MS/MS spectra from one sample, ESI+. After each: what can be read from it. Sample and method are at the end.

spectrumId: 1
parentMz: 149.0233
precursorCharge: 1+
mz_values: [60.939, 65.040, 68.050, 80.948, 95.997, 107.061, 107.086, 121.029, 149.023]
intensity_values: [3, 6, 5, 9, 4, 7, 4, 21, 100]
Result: Ion formula C8H5O3+; adduct and structure open. It comes off at 539 s.

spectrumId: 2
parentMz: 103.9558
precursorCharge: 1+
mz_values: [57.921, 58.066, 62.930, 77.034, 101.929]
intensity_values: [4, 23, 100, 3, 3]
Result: Likely inorganic or metal-containing ion. A better scan would help confirm this. (p = 0.77). It comes off at 542 s.

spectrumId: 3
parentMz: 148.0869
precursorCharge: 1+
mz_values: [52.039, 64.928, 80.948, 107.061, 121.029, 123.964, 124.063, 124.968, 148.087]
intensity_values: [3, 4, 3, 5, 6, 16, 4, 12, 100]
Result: Tentative composition C8H10N3+. It comes off at 545 s.

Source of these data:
Acquired on: Q Exactive
Method: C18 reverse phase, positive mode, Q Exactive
Run type: blank
Project: ONR Primary - Stool and Plasma
Accession: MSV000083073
